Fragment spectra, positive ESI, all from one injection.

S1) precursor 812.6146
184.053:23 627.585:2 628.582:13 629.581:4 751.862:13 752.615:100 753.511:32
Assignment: Best ion formula, uncertain: C46H87NO8P+. It comes off at 1320 s.

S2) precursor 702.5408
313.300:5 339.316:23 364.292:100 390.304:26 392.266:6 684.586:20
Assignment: Best ion formula, uncertain: C39H77NO7P+. A better scan would help confirm this. It comes off at 1311 s.

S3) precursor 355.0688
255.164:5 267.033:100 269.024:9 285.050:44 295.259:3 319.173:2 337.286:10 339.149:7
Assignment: Likely siloxane background ion. A better scan would help confirm this. It comes off at 1312 s.

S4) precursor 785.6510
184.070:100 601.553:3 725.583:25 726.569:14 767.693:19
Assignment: Best ion formula, uncertain: C45H90N2O6P+. It comes off at 1319 s.

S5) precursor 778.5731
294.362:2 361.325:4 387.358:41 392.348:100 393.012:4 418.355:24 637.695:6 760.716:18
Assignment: The ion is C45H81NO7P+. A better scan would help confirm this. It comes off at 1319 s.

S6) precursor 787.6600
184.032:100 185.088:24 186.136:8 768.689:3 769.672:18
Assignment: Tentatively the lipid SM 40:2;O2 (C45H89N2O6P, [M+H]+). The selected precursor is its M+2 isotope peak. It comes off at 1322 s.

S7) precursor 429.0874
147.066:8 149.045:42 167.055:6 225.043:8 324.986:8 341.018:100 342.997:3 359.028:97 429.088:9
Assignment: Likely siloxane background ion. It comes off at 1306 s.

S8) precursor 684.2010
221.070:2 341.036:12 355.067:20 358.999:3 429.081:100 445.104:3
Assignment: Likely siloxane background ion. A better scan would help confirm this. It comes off at 1313 s.

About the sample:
MS platform: LTQ Velos ETD
Run type: pooled QC
Method: LC-MS/MS lipidomics, positive mode
Study: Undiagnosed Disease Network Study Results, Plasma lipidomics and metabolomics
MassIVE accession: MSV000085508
